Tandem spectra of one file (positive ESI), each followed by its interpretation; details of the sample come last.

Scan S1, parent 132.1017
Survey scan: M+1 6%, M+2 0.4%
44.0493 161 C2H6N+ loss of C4H8O2
57.0333 119 C3H5O+ loss of C3H9NO
86.0963 999 C5H12N+ loss of CH2O2
88.0256 102
[M+H]+ of C6H13NO2; probably Leucine, CC(C)CC(N)C(=O)O or a near isomer. Confidence 0.82. Elutes at 7.1 min. Energy setting: 50.
Candidates for C6H13NO2 [M+H]+, with the chance of each: 82% Leucine, CC(C)CC(N)C(=O)O; 18% none of these

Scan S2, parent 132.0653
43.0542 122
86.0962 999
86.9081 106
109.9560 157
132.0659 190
The ion is C5H10NO3+. A better scan would help confirm this. Much of the strong signal is not assigned to this ion. The spectrum may be mixed. Elutes at 7.2 min. Energy setting: 50.

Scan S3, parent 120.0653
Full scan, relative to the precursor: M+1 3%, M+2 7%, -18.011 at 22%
56.0494 640 C3H6N+ loss of CH2O2 + H2O
74.0600 885 C3H8NO+ loss of CH2O2
103.0542 999
Ion C4H10NO3+, likely [M+H]+ of C4H9NO3; structure open. Likely class: Carboxylic acids and derivatives. Confidence 0.99. Elutes at 7.2 min. Energy setting: 50.
Candidates for C4H9NO3 [M+H]+, with the chance of each: 33% threonine, CC(O)C(N)C(=O)O; 6% Homoserine, NC(CCO)C(=O)O; 61% none of these

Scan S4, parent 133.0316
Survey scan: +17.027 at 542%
61.0106 658 C2H5S+ loss of C3H4O2
87.0262 999 C4H7S+ loss of CH2O2
91.0198 433
95.0285 461
Ion C5H9O2S+, likely [M+H]+ of C5H8O2S; structure open. Confidence 0.84. Elutes at 7.2 min. Energy setting: 50.
Candidates for C5H8O2S [M+H]+, with the chance of each: 15% THTC, O=C(O)C1CCCS1; 85% none of these

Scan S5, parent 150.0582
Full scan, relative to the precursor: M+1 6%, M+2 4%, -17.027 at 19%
47.9964 406
56.0495 999 C3H6N+ loss of C2H6O2S
61.0105 669 C2H5S+ loss of C3H7NO2
65.0592 397
Ion C5H12NO2S+, likely [M+H]+ of C5H11NO2S; structure open. Confidence 0.87. Elutes at 7.2 min. Energy setting: 50.
Candidates for C5H11NO2S [M+H]+, with the chance of each: 32% Methionine, CSCCC(N)C(=O)O; 4% 1-aci-nitro-omega-(methylsulfanyl)alkane, CSCCCC=[N+]([O-])O; 64% none of these

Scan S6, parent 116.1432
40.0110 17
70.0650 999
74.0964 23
Best ion formula, uncertain: C7H18N+. Much of the strong signal is not assigned to this ion. The spectrum may be mixed. Elutes at 7.2 min. Energy setting: 50.

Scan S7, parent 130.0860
84.0445 999 C4H6NO+ loss of C2H6O
84.0802 665 C5H10N+ loss of CH2O2
84.9096 336
Ion C6H12NO2+, likely [M+H]+ of C6H11NO2; structure open. Confidence 0.76. The spectrum may be mixed. Elutes at 7.2 min. Energy setting: 50.

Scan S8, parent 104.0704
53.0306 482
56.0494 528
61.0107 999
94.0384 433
Best ion formula, uncertain: C4H10NO2+. The spectrum may be mixed. Elutes at 7.2 min. Energy setting: 50.

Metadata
Instrument: Thermo Orbitrap Exploris 240
Run type: blank
Sample: material: Bacterial cells
Project: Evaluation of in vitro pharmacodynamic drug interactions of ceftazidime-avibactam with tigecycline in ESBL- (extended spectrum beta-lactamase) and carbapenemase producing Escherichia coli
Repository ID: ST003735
